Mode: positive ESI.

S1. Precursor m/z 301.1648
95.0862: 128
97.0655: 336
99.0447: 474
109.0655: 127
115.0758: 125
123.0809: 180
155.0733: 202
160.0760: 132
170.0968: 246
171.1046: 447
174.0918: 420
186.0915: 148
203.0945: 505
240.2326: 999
Small ions: 123.0809 C8H11O+, 115.0758 C6H11O2+, 109.0655 C7H9O+, 99.0447 C5H7O2+, 97.0655 C6H9O+, 95.0862 C7H11+. Retention 876 s.

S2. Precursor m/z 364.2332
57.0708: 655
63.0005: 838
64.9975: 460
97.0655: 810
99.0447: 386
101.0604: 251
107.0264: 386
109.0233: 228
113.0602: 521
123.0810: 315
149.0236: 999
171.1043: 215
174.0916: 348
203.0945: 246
Small ions: 123.0810 C8H11O+, 113.0602 C6H9O2+, 101.0604 C5H9O2+, 99.0447 C5H7O2+, 97.0655 C6H9O+, 57.0708 C4H9+. Retention 875 s.

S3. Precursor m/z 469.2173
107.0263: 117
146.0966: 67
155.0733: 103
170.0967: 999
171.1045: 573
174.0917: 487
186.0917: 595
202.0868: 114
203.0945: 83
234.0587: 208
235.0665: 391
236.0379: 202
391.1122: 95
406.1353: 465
Small ions: 146.0966 C10H12N+. Retention 876 s.

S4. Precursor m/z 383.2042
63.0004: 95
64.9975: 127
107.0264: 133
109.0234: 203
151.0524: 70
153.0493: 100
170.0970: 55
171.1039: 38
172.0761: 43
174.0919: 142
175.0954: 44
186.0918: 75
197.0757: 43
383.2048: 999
Unassigned. Retention 874 s.

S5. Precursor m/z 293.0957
88.0223: 249 [C3H6NS+]
107.0264: 106
154.0653: 106 [C11H8N+]
155.0733: 409 [C11H9N+•]
171.1046: 361
172.0762: 145 [C11H10NO+]
172.1124: 432 [C12H14N+]
174.0918: 172
203.0944: 215 [C12H13NO2+•]
218.0657: 109
235.1313: 111
251.0853: 576 [C12H15N2O2S+ (C2H2O lost)]
278.0724: 283 [C13H14N2O3S+•]
293.0960: 999 [precursor]
Tentative composition C14H17N2O3S+. (p = 0.55). Retention 874 s.
Chance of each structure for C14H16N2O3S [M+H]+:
COc1ccc(OC)c(Nc2nc(C)c(C(C)=O)s2)c1 0.37
CN(C)c1cccc2c(S(=O)(=O)C(N)C=O)cccc12 0.06
something else 0.57

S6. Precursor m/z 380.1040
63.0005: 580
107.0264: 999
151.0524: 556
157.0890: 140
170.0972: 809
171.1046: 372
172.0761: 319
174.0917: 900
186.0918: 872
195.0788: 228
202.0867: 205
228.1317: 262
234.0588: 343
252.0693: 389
No annotation. Retention 874 s.

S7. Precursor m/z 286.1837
57.0708: 999 [C4H9+]
95.0863: 59 [C7H11+]
97.0655: 129 [C6H9O+]
100.0764: 175 [C5H10NO+]
113.0603: 108 [C6H9O2+]
115.0759: 83 [C6H11O2+]
121.1017: 80 [C9H13+]
123.0809: 150 [C8H11O+]
156.1387: 846 [C9H18NO+]
169.0865: 66
171.1041: 64
239.9238: 100
271.0065: 106
286.1846: 59 [precursor]
Tentative composition C15H28NO2S+. (p = 0.66). Retention 875 s.

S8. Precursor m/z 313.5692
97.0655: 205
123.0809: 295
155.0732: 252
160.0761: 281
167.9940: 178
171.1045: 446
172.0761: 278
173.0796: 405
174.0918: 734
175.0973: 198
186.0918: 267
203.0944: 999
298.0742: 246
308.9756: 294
Small ions: 97.0655 C6H9O+. Retention 875 s.

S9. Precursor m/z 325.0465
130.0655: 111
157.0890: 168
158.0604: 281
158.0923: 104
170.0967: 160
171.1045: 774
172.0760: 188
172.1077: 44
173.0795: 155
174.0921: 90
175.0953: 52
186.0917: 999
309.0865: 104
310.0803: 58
Ranked ion formulas (unconfirmed): C17H13N2OS2+ (63% of fragment height). The first would be C17H12N2OS2 as [M+H]+. Assuming C17H13N2OS2+: peaks explained: 172.0760 C11H10NO+, 158.0604 C10H8NO+, 130.0655 C9H8N+. Retention 876 s.

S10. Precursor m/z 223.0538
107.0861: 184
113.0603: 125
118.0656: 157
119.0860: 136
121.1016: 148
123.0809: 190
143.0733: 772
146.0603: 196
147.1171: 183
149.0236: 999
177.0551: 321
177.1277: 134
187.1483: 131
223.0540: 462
Ion C10H11N2O2S+, likely [M+H]+ of C10H10N2O2S; structure open. Retention 874 s.

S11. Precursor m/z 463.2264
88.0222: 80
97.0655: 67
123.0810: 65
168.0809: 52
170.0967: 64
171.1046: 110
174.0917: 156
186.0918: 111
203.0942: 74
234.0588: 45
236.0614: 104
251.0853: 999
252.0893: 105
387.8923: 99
Small ions: 123.0810 C8H11O+, 97.0655 C6H9O+. Retention 877 s.

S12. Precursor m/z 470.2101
160.0762: 109 [C10H10NO+]
170.0968: 487
171.1046: 999
174.0917: 418
186.0918: 239 [C12H12NO+]
203.0945: 374 [C12H13NO2+•]
234.0590: 115 [C12H12NO2S+]
235.0664: 128 [C12H13NO2S+•]
236.0383: 66 [C11H10NO3S+]
236.0742: 63 [C12H14NO2S+]
237.0459: 190
392.1193: 182
406.1358: 134
407.1428: 273
Tentative composition C23H33N3NaO4S+. Another ion of the same compound would help confirm this. (p = 0.71). Retention 874 s.

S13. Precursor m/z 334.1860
69.0707: 268 [C5H9+]
88.0222: 257
95.0862: 255 [C7H11+]
97.0655: 999 [C6H9O+]
101.0603: 427 [C5H9O2+]
109.0653: 246 [C7H9O+]
113.0602: 412 [C6H9O2+]
115.0759: 228 [C6H11O2+]
123.0809: 328 [C8H11O+]
166.9862: 729
167.9896: 307
168.9818: 281
174.0917: 263
315.1821: 340
Tentative composition C15H28NO7+. (p = 0.52). Retention 876 s.

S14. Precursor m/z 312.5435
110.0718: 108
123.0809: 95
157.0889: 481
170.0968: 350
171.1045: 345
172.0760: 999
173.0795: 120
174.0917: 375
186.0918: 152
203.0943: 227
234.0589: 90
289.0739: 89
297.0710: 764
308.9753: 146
Small ions: 110.0718 C5H8N3+. Retention 874 s.

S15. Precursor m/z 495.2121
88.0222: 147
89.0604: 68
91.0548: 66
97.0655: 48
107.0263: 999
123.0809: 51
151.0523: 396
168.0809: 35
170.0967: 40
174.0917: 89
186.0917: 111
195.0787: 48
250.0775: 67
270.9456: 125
Small ions: 123.0809 C8H11O+, 91.0548 C7H7+, 89.0604 C4H9O2+. Retention 877 s.

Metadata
Source given for the study: environmental samples
Sample metadata: method: amino acid targeted analysis; material: fracking fluid
Project: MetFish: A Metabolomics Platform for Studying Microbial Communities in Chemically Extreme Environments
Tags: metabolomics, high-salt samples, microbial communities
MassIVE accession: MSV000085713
